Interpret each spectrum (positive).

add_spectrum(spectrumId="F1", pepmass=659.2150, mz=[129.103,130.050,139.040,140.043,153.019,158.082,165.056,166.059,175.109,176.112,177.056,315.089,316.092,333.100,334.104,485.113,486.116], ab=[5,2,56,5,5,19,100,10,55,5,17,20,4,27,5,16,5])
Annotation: Best ion formula, uncertain: C31H35N2O14+. Elutes at 3.8 min.

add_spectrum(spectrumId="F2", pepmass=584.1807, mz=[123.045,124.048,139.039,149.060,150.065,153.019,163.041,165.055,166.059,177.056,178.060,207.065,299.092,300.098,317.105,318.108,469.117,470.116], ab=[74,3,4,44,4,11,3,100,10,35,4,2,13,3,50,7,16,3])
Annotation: Best ion formula, uncertain: C29H30NO12+. This scan alone may not settle the call. Elutes at 3.9 min.

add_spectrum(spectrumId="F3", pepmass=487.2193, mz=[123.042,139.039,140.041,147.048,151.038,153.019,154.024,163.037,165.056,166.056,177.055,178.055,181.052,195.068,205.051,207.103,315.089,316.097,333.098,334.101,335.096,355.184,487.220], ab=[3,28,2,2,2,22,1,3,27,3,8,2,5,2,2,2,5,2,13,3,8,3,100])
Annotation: Ion C21H36NaO11+, likely [M+Na]+ of C21H36O11; structure open. This scan alone may not settle the call. Elutes at 3.9 min.

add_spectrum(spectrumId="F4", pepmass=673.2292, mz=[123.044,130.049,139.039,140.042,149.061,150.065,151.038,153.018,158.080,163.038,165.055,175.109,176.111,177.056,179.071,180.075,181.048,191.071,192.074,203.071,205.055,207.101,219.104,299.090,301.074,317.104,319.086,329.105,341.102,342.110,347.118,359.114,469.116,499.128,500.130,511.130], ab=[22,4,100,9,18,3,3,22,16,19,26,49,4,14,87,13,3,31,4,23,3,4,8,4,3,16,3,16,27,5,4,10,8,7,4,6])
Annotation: Tentative formulas, best first: C25H41N2O19+, score 0.11. Elutes at 4.0 min.

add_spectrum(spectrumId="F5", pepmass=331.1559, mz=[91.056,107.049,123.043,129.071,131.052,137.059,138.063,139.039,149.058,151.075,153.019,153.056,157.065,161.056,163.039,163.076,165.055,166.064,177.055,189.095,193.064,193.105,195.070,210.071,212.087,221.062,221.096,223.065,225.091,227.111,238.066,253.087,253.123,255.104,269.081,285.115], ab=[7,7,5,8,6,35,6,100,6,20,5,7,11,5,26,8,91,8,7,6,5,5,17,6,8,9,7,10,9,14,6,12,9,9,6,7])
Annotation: Ion C19H23O5+, likely [M+H]+ of C19H22O5; structure open. Elutes at 4.0 min.

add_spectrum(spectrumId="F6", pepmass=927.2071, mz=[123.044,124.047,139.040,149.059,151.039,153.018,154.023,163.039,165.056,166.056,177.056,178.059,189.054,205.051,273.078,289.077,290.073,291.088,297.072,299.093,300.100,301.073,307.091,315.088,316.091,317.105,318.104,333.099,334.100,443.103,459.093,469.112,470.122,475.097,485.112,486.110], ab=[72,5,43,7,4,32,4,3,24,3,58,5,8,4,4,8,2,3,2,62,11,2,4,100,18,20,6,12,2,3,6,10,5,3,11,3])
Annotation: Best ion formula, uncertain: C48H40NaO18+. This ion alone may not settle the call. Elutes at 4.1 min.

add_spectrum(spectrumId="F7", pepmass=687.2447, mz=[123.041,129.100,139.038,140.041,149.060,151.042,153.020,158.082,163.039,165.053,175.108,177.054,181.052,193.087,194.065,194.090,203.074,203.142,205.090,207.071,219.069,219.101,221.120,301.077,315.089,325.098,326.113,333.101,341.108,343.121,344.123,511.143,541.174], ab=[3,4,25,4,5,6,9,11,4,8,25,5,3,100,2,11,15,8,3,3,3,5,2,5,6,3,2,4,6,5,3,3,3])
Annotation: Tentative formulas, best first: C26H43N2O19+, score 0.11. Elutes at 4.2 min.

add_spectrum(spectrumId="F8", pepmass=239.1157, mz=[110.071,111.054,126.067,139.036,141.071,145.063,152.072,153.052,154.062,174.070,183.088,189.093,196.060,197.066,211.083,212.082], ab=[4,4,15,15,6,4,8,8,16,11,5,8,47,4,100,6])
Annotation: [M+H]+ of C10H14N4O3; best candidate, uncertain: 8-Ethoxycaffeine, CCOc1nc2c(c(=O)n(C)c(=O)n2C)n1C. Class: Imidazopyrimidines. Elutes at 4.3 min.
Chance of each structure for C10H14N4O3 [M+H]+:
68% 8-Ethoxycaffeine, CCOc1nc2c(c(=O)n(C)c(=O)n2C)n1C
32% not listed

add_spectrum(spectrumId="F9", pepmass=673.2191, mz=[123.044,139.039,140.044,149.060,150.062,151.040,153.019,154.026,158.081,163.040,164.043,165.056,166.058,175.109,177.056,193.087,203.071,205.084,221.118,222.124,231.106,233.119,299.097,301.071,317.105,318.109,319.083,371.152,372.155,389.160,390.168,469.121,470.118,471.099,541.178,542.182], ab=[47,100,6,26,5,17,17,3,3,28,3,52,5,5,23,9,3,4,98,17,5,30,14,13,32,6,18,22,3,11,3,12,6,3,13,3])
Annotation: Tentative formulas, best first: C26H41O20+, score 0.31; C33H37O15+, score 0.10. Mass differences fit C5H8O4 to 541.178. Elutes at 4.3 min.

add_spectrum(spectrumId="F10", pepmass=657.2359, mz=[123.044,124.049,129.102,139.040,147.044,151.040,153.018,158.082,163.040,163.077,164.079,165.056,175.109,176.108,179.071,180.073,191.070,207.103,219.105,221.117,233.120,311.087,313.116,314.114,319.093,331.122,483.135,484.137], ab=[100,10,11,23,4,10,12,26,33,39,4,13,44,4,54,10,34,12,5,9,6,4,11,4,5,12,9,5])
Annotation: Tentative formulas, best first: C25H41N2O18+, score 0.17. Elutes at 4.3 min.

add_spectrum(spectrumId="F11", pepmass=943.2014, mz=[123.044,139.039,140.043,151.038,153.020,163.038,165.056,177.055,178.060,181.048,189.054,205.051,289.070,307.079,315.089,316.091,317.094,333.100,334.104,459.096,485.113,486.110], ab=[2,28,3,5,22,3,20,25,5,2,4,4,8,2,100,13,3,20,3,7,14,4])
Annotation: Tentatively CC(c1c(O)cc2c(c1O)CC(OC(=O)c1cc(O)c(O)c(O)c1)C(c1cc(O)c(O)c(O)c1)O2)c1c(O)cc(O)c2c1OC(c1cc(O)c(O)c(O)c1)C(OC(=O)c1cc(O)c(O)c(O)c1)C2 or a related isomer (C46H38O22, [M+H]+). Elutes at 4.4 min.
Chance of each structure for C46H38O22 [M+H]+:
21% CC(c1c(O)cc2c(c1O)CC(OC(=O)c1cc(O)c(O)c(O)c1)C(c1cc(O)c(O)c(O)c1)O2)c1c(O)cc(O)c2c1OC(c1cc(O)c(O)c(O)c1)C(OC(=O)c1cc(O)c(O)c(O)c1)C2
14% CC(c1c(O)cc2c(c1O)CC(OC(=O)c1cc(O)c(O)c(O)c1)C(c1cc(O)c(O)c(O)c1)O2)c1c(O)cc2c(c1O)CC(OC(=O)c1cc(O)c(O)c(O)c1)C(c1cc(O)c(O)c(O)c1)O2
3% CC(c1c(O)cc(O)c2c1OC(c1cc(O)c(O)c(O)c1)C(OC(=O)c1cc(O)c(O)c(O)c1)C2)c1c(O)cc(O)c2c1OC(c1cc(O)c(O)c(O)c1)C(OC(=O)c1cc(O)c(O)c(O)c1)C2 (in silico)
62% not listed

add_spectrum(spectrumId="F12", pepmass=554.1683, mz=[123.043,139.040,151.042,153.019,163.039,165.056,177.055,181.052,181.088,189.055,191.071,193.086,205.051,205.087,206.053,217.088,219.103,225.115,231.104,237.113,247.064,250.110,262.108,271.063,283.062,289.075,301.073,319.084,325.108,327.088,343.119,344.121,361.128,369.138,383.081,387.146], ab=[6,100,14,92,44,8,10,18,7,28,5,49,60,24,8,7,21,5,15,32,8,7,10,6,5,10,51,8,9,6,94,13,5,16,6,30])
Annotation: Tentative formulas, best first: C28H28NO11+, score 0.15. Elutes at 4.4 min.

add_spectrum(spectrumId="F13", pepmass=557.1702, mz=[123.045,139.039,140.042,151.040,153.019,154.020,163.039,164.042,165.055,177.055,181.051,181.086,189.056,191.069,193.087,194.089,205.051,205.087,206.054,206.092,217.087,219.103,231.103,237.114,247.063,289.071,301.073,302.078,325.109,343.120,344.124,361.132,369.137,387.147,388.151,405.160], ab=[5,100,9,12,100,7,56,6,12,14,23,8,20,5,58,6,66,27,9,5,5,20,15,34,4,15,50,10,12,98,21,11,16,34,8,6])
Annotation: Ion C28H29O12+, likely [M+H]+ of C28H28O12; structure open. Elutes at 4.4 min.

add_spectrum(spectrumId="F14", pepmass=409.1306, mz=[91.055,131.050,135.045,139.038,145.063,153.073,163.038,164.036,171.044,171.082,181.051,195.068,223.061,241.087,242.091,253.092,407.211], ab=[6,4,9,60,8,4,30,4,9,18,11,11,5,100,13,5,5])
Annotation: Tentative formulas, best first: C15H25N2O9S+, score 0.08. Elutes at 4.6 min.

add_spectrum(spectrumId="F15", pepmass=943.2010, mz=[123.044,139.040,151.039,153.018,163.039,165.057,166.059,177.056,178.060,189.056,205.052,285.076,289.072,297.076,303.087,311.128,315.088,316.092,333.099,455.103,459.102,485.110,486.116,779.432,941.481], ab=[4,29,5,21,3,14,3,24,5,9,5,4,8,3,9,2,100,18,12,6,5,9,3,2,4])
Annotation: Tentatively CC(c1c(O)cc2c(c1O)CC(OC(=O)c1cc(O)c(O)c(O)c1)C(c1cc(O)c(O)c(O)c1)O2)c1c(O)cc(O)c2c1OC(c1cc(O)c(O)c(O)c1)C(OC(=O)c1cc(O)c(O)c(O)c1)C2 or a related isomer (C46H38O22, [M+H]+). Elutes at 4.7 min.
Chance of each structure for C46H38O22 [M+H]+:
21% CC(c1c(O)cc2c(c1O)CC(OC(=O)c1cc(O)c(O)c(O)c1)C(c1cc(O)c(O)c(O)c1)O2)c1c(O)cc(O)c2c1OC(c1cc(O)c(O)c(O)c1)C(OC(=O)c1cc(O)c(O)c(O)c1)C2
14% CC(c1c(O)cc2c(c1O)CC(OC(=O)c1cc(O)c(O)c(O)c1)C(c1cc(O)c(O)c(O)c1)O2)c1c(O)cc2c(c1O)CC(OC(=O)c1cc(O)c(O)c(O)c1)C(c1cc(O)c(O)c(O)c1)O2
3% CC(c1c(O)cc(O)c2c1OC(c1cc(O)c(O)c(O)c1)C(OC(=O)c1cc(O)c(O)c(O)c1)C2)c1c(O)cc(O)c2c1OC(c1cc(O)c(O)c(O)c1)C(OC(=O)c1cc(O)c(O)c(O)c1)C2 (in silico)
62% not listed

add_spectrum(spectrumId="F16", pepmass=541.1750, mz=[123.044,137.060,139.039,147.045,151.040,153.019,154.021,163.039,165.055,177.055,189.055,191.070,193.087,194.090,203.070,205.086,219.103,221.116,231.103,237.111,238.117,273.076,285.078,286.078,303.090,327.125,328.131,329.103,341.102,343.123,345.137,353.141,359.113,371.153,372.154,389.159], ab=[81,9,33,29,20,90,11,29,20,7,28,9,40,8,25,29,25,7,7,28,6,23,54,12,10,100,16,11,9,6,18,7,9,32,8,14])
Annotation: Ion C28H29O11+, likely [M+H]+ of C28H28O11; structure open. Elutes at 4.7 min.

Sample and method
Source given for the study: food fermentation metagenome
Mass spectrometer: maXis
Study design: Global FoodOmics study of food samples including chocolate, tea, egg, dairy and others from a plate of fermented or ethanol-extracted foods. Runs are different food items analysed by LC-MS/MS, plus solvent blanks and standards. The design is a survey of food types rather than a treatment comparison.
Sample metadata: extract: ethanol; method: C18 RP-UHPLC, positive mode, maXis Impact
Data set: GFOP - Food - Plate6 chocolate tea egg
